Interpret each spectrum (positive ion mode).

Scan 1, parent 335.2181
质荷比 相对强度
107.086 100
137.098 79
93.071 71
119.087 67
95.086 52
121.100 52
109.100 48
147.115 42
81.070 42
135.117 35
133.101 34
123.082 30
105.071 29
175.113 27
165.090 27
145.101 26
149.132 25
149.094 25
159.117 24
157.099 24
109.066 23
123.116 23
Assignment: Best ion formula, uncertain: C20H31O4+. Another ion of the same compound would help confirm this. It comes off at 762 s.
Annotated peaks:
- 175.113 C12H15O+
- 165.090 C10H13O2+
- 159.117 C12H15+
- 157.099 C12H13+
- 149.132 C11H17+
- 147.115 C11H15+
- 145.101 C11H13+
- 137.098 C9H13O+
- 135.117 C10H15+
- 133.101 C10H13+
- 123.116 C9H15+
- 123.082 C8H11O+
- 121.100 C9H13+
- 109.100 C8H13+
- 109.066 C7H9O+
- 107.086 C8H11+
- 105.071 C8H9+
- 95.086 C7H11+
- 93.071 C7H9+
- 81.070 C6H9+

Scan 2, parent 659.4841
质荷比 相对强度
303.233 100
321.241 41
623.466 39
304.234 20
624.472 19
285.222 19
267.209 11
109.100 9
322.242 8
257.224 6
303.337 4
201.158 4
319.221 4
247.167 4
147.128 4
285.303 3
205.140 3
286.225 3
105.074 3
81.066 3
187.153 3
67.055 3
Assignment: Best ion formula, uncertain: C40H67O7+. Another ion of the same compound would help confirm this. It comes off at 1263 s.
Annotated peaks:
- 623.466 C40H63O5+
- 321.241 C20H33O3+
- 303.233 C20H31O2+
- 285.222 C20H29O+
- 267.209 C20H27+
- 257.224 C19H29+
- 109.100 C8H13+

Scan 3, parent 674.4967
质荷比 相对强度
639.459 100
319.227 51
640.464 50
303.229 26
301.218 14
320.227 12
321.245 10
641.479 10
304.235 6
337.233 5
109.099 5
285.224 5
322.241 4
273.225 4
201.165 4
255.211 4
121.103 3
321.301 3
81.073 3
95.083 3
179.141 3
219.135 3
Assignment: Best ion formula, uncertain: C40H68NO7+. It comes off at 1421 s.
Annotated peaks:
- 639.459 C40H63O6+
- 319.227 C20H31O3+
- 303.229 C20H31O2+
- 301.218 C20H29O2+
- 285.224 C20H29O+
- 109.099 C8H13+

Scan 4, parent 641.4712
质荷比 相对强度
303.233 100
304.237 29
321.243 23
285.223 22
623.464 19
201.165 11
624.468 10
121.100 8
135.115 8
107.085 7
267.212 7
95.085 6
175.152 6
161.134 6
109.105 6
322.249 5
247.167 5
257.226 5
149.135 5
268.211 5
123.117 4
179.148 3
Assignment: Best ion formula, uncertain: C40H65O6+. This scan alone may not settle the call. It comes off at 1266 s.
Annotated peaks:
- 623.464 C40H63O5+
- 321.243 C20H33O3+
- 303.233 C20H31O2+
- 285.223 C20H29O+
- 267.212 C20H27+
- 257.226 C19H29+
- 247.167 C16H23O2+
- 201.165 C15H21+
- 161.134 C12H17+
- 121.100 C9H13+
- 107.085 C8H11+
- 95.085 C7H11+

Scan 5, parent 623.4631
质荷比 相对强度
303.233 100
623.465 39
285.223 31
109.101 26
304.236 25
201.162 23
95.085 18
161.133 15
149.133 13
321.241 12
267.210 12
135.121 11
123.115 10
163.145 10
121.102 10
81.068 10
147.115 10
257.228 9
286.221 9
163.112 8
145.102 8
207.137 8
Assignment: Best ion formula, uncertain: C40H63O5+. Another ion of the same compound would help confirm this. It comes off at 1263 s.
Annotated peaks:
- 623.465 precursor
- 321.241 C20H33O3+
- 303.233 C20H31O2+
- 285.223 C20H29O+
- 267.210 C20H27+
- 257.228 C19H29+
- 207.137 C13H19O2+
- 201.162 C15H21+
- 163.112 C11H15O+
- 161.133 C12H17+
- 149.133 C11H17+
- 145.102 C11H13+
- 123.115 C9H15+
- 121.102 C9H13+
- 109.101 C8H13+
- 95.085 C7H11+
- 81.068 C6H9+

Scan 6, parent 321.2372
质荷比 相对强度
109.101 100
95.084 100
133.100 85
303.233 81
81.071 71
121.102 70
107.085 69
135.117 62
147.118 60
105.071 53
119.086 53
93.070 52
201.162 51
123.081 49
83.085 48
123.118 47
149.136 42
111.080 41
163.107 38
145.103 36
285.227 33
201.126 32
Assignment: C20H33O3+; most likely C20H32O3 as [M+H]+. No structure assigned. It comes off at 753 s.
Annotated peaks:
- 303.233 C20H31O2+
- 201.162 C15H21+
- 147.118 C11H15+
- 145.103 C11H13+
- 135.117 C10H15+
- 133.100 C10H13+
- 123.118 C9H15+
- 123.081 C8H11O+
- 121.102 C9H13+
- 119.086 C9H11+
- 111.080 C7H11O+
- 109.101 C8H13+
- 107.085 C8H11+
- 105.071 C8H9+
- 95.084 C7H11+
- 93.070 C7H9+
- 83.085 C6H11+
- 81.071 C6H9+

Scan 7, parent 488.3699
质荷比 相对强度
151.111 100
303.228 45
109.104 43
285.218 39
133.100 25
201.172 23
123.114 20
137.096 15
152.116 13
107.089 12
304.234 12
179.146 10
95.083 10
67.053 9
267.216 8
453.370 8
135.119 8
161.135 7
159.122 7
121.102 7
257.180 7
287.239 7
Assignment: Best ion formula, uncertain: C30H50NO4+. It comes off at 1356 s.
Annotated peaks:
- 287.239 C20H31O+
- 285.218 C20H29O+
- 151.111 C10H15O+
- 137.096 C9H13O+
- 133.100 C10H13+
- 121.102 C9H13+
- 67.053 C5H7+

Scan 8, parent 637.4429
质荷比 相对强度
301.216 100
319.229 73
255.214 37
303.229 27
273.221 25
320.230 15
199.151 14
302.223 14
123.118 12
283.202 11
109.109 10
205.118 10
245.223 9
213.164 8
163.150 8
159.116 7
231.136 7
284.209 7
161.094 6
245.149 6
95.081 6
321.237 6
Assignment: Best ion formula, uncertain: C40H61O6+. It comes off at 718 s.
Annotated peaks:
- 319.229 C20H31O3+
- 303.229 C20H31O2+
- 301.216 C20H29O2+
- 283.202 C20H27O+
- 273.221 C19H29O+
- 245.223 C18H29+
- 231.136 C15H19O2+
- 213.164 C16H21+
- 161.094 C11H13O+
- 159.116 C12H15+
- 123.118 C9H15+

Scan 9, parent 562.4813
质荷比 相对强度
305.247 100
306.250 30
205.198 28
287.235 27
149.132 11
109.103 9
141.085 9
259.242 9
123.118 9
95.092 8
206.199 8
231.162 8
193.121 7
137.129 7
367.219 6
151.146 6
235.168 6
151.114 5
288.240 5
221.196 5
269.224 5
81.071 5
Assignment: Best ion formula, uncertain: C35H64NO4+. This scan alone may not settle the call. It comes off at 1382 s.
Annotated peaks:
- 305.247 C20H33O2+
- 287.235 C20H31O+
- 269.224 C20H29+
- 259.242 C19H31+
- 235.168 C15H23O2+
- 193.121 C12H17O2+
- 149.132 C11H17+
- 123.118 C9H15+
- 109.103 C8H13+
- 81.071 C6H9+

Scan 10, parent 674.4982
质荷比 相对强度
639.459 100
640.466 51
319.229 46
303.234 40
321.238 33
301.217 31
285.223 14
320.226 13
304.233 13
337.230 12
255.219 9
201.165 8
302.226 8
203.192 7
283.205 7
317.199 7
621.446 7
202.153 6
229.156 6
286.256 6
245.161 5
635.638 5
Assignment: Best ion formula, uncertain: C40H68NO7+. It comes off at 1348 s.
Annotated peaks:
- 639.459 C40H63O6+
- 621.446 C40H61O5+
- 321.238 C20H33O3+
- 303.234 C20H31O2+
- 301.217 C20H29O2+
- 286.256 C20H32N+
- 285.223 C20H29O+
- 283.205 C20H27O+
- 229.156 C16H21O+
- 201.165 C15H21+

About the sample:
Organism: Eremophila fraseri
Mass spectrometer: micrOTOF-Q II
Sample metadata: setting: eremean; material: leaf extract; phylogenetic clade: h11
Dataset: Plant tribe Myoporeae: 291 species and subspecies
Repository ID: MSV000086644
